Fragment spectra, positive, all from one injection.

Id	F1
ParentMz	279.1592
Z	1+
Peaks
(92.1084 1)
(124.9839 1)
(149.0235 100) <C8H5O3+>
(219.2350 2)
(253.2768 2)
(279.1557 4)
ID: Likely formula C16H22O4 ([M+H]+, ion C16H23O4+). Class: Benzene and substituted derivatives. Confidence 0.78. Retention 9.6 min.
Structure candidates for C16H22O4 [M+H]+, most likely first: Dibutyl phthalate, CCCCOC(=O)c1ccccc1C(=O)OCCCC: 30%; Octyl hydrogen phthalate, CCCCCCCCOC(=O)c1ccccc1C(=O)O: 6%; Diisobutyl phthalate, CC(C)COC(=O)c1ccccc1C(=O)OCC(C)C: 6%; something else: 58%

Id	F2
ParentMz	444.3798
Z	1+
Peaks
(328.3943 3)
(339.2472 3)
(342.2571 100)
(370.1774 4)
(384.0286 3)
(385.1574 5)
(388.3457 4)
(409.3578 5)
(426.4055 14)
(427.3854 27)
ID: Tentative composition C24H50N3O4+. This scan alone may not settle the call. Some main peaks are unassigned, so the spectrum may be mixed. Retention 9.7 min.

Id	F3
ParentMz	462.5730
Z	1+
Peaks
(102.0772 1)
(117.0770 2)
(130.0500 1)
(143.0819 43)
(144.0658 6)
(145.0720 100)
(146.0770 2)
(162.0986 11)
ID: Low-mass fragments fit 144.0658 C6H10NO3+, 143.0819 C6H11N2O2+. No formula scored well. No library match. Retention 9.7 min.

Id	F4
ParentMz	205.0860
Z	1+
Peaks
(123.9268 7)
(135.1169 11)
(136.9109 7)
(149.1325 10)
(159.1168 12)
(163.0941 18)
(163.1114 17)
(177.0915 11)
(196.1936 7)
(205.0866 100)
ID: Tentative composition C12H13O3+. This scan alone may not settle the call. Retention 9.8 min.

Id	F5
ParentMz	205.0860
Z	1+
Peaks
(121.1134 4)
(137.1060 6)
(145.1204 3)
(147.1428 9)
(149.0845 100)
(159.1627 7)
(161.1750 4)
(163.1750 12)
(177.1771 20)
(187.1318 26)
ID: Tentative composition C12H13O3+. This scan alone may not settle the call. Some main peaks are unassigned, so the spectrum may be mixed. Retention 9.8 min.

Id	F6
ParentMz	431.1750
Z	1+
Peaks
(147.1173 11) <C11H15+>
(159.0211 3)
(161.0366 100) <C6H10O3P+>
(179.0473 31)
(225.0083 20) <C6H11O5P2+>
(225.0682 4)
(243.0188 16) <C6H13O6P2+>
(319.0503 7) <C12H17O6P2+>
(375.1131 10) <C16H25O6P2+>
(431.1760 53) <precursor>
ID: Tentative composition C20H33O6P2+. Confidence 0.52. Retention 9.9 min.
Structure candidates for C20H32O6P2 [M+H]+, most likely first: COP1OCC2(CO1)COP(Oc1ccc(C(C)(C)C)cc1C(C)(C)C)OC2 (in silico): 18%; something else: 82%

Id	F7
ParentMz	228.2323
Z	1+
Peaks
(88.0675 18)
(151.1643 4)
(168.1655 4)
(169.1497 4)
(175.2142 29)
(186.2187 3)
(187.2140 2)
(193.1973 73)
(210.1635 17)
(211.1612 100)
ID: Tentative composition C14H30NO+. This scan alone may not settle the call. Retention 9.9 min.

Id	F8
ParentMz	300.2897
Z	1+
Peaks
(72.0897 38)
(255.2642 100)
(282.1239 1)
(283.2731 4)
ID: Ion formula C18H38NO2+; adduct and structure open. Some main peaks are unassigned, so the spectrum may be mixed. Retention 10.0 min.

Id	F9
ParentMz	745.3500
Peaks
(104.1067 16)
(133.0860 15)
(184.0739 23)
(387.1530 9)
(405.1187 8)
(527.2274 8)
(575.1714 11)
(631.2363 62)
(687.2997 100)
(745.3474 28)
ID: Low-mass fragments fit 133.0860 C6H13O3+, 104.1067 C5H14NO+. Possible markers: 104.1067 (choline). No formula scored well. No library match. Retention 10.0 min.

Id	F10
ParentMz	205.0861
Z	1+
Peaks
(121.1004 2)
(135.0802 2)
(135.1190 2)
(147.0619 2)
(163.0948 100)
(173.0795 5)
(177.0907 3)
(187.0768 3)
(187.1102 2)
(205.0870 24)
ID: Tentative composition C12H13O3+. This scan alone may not settle the call. Some main peaks are unassigned, so the spectrum may be mixed. Retention 10.1 min.

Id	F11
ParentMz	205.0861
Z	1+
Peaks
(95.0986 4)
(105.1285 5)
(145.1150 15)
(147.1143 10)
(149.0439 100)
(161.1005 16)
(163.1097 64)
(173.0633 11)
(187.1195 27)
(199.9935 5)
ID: Tentative composition C12H13O3+. This scan alone may not settle the call. Some main peaks are unassigned, so the spectrum may be mixed. Retention 10.1 min.

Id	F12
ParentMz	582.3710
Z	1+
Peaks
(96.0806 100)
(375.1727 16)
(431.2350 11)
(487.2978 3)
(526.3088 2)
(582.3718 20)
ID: Low-mass fragments fit 96.0806 C6H10N+. Formula candidates: C35H53NO4P+ 0.23. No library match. Retention 10.2 min.

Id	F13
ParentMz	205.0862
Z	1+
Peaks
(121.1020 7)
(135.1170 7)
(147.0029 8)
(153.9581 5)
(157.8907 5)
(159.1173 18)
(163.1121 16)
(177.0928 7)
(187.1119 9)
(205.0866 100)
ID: Tentative composition C12H13O3+. This scan alone may not settle the call. Retention 10.3 min.

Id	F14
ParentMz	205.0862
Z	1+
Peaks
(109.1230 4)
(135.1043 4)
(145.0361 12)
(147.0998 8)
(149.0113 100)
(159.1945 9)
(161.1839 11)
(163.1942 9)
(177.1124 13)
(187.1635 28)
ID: Tentative composition C12H13O3+. This scan alone may not settle the call. Some main peaks are unassigned, so the spectrum may be mixed. Retention 10.3 min.

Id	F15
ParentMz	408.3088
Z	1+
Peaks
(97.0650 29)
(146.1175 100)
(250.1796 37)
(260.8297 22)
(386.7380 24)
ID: Low-mass fragments fit 146.1175 C7H16NO2+, 97.0650 C6H9O+. No formula scored well. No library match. Retention 10.3 min.

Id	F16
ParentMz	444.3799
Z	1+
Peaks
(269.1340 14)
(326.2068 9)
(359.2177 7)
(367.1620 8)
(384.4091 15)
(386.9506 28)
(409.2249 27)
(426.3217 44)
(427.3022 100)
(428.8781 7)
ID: Likely siloxane background ion. This scan alone may not settle the call. Confidence 0.93. Retention 10.4 min.

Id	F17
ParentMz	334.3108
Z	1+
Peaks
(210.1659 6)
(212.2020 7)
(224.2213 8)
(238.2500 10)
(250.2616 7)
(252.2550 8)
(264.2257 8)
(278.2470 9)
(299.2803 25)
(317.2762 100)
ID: Ion formula C22H40NO+; adduct and structure open. This scan alone may not settle the call. Some main peaks are unassigned, so the spectrum may be mixed. Retention 10.4 min.

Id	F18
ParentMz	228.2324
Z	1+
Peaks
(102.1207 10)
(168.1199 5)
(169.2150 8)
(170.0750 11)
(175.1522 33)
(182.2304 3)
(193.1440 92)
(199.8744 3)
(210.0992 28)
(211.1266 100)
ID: Tentative composition C14H30NO+. This scan alone may not settle the call. Some main peaks are unassigned, so the spectrum may be mixed. Retention 10.5 min.

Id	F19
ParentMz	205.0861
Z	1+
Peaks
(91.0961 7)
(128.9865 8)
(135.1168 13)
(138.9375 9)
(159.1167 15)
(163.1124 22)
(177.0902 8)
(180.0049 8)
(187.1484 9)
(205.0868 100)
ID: Tentative composition C12H13O3+. This scan alone may not settle the call. Retention 10.5 min.

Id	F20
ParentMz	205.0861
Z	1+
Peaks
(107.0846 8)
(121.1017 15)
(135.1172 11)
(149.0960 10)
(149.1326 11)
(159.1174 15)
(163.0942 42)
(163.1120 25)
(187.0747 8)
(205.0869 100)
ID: Tentative composition C12H13O3+. This scan alone may not settle the call. Retention 10.7 min.

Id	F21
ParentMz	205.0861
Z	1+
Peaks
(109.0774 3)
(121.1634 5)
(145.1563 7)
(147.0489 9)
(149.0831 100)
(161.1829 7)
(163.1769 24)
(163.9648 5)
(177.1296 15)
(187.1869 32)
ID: Tentative composition C12H13O3+. This scan alone may not settle the call. Some main peaks are unassigned, so the spectrum may be mixed. Retention 10.7 min.

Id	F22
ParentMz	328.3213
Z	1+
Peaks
(95.0854 11) <C7H11+>
(97.1011 6) <C7H13+>
(109.1012 8) <C8H13+>
(111.1169 4) <C8H15+>
(123.1170 5) <C9H15+>
(137.1325 2)
(267.2686 6) <C18H35O+>
(310.3109 28) <C20H40NO+>
(311.2949 96) <C20H39O2+>
(328.3215 100) <precursor>
ID: [M+H]+ of C20H41NO2; probably NAE 18:0, CCCCCCCCCCCCCCCCCC(=O)NCCO or a near isomer. Class: Organonitrogen compounds. Confidence 0.70. Retention 10.7 min.
Structure candidates for C20H41NO2 [M+H]+, most likely first: NAE 18:0, CCCCCCCCCCCCCCCCCC(=O)NCCO: 70%; something else: 30%

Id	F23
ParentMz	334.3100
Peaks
(210.1943 8)
(212.1917 8)
(224.2513 10)
(238.2023 11)
(252.2183 10)
(264.2381 8)
(278.2498 12)
(299.2641 25)
(317.2830 100) <C22H37O+>
(334.3103 7) <precursor>
ID: Tentative composition C22H40NO+. Confidence 0.84. Retention 10.8 min.

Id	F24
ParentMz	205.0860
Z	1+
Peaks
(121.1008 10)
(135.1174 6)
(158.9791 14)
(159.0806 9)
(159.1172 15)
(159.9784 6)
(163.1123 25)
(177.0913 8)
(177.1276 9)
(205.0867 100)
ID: Tentative composition C12H13O3+. This scan alone may not settle the call. Retention 10.9 min.

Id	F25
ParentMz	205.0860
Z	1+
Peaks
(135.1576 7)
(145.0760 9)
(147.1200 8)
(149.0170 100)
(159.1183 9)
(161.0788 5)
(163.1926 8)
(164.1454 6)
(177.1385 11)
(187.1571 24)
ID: Tentative composition C12H13O3+. This scan alone may not settle the call. Some main peaks are unassigned, so the spectrum may be mixed. Retention 10.9 min.

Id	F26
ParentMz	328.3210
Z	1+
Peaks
(95.0854 2) <C7H11+>
(100.1120 18) <C6H14N+>
(109.1012 1)
(118.1228 2) <C6H16NO+>
(215.0706 2)
(255.2322 30) <C16H31O2+>
(267.2686 1)
(310.3109 3) <C20H40NO+>
(311.2950 13) <C20H39O2+>
(328.3216 100) <precursor>
ID: Ion formula C20H42NO2+; adduct and structure open. This scan alone may not settle the call. Confidence 0.92. Retention 10.9 min.

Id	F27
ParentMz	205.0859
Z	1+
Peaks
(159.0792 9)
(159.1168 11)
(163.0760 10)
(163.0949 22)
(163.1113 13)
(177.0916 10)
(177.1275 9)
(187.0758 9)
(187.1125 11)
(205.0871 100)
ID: Tentative composition C12H13O3+. This scan alone may not settle the call. Retention 11.1 min.

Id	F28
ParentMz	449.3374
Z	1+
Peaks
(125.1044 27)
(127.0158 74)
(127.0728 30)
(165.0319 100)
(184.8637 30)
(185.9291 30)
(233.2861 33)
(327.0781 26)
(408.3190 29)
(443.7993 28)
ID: Tentative composition C26H45N2O4+. This scan alone may not settle the call. Retention 11.2 min.

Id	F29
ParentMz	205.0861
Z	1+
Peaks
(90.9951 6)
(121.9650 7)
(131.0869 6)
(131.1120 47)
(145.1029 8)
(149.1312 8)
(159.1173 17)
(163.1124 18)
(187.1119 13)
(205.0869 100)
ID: Tentative composition C12H13O3+. This scan alone may not settle the call. Retention 11.3 min.

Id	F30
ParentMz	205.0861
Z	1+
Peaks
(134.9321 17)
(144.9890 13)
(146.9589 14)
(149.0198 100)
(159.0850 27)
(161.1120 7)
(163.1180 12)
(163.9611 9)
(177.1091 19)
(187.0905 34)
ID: Tentative composition C12H13O3+. This scan alone may not settle the call. Some main peaks are unassigned, so the spectrum may be mixed. Retention 11.3 min.

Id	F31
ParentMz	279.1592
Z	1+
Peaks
(100.0317 1)
(145.0318 1)
(149.0235 100) <C8H5O3+>
(215.7684 1)
(243.1421 1)
(279.1556 3)
ID: Likely formula C16H22O4 ([M+H]+, ion C16H23O4+). Class: Benzene and substituted derivatives. Confidence 0.78. Retention 11.3 min.
Structure candidates for C16H22O4 [M+H]+, most likely first: Octyl hydrogen phthalate, CCCCCCCCOC(=O)c1ccccc1C(=O)O: 28%; Dibutyl phthalate, CCCCOC(=O)c1ccccc1C(=O)OCCCC: 7%; Diisobutyl phthalate, CC(C)COC(=O)c1ccccc1C(=O)OCC(C)C: 6%; something else: 59%

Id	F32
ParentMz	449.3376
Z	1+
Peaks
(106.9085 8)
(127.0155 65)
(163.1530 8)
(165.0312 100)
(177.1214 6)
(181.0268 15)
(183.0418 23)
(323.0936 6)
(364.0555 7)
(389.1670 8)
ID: Tentative composition C26H45N2O4+. This scan alone may not settle the call. Some main peaks are unassigned, so the spectrum may be mixed. Retention 11.3 min.

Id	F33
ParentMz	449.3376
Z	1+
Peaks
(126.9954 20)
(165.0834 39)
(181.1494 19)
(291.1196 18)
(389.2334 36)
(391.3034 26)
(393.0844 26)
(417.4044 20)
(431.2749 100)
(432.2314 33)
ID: Tentative composition C26H45N2O4+. This scan alone may not settle the call. Some main peaks are unassigned, so the spectrum may be mixed. Retention 11.3 min.

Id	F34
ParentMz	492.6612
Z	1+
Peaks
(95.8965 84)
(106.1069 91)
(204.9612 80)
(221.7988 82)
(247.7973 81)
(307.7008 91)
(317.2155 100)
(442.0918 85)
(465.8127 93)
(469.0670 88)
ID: Likely inorganic or metal-containing ion. Confidence 0.65. Retention 11.5 min.

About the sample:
Acquired on: LTQ Velos ETD
Run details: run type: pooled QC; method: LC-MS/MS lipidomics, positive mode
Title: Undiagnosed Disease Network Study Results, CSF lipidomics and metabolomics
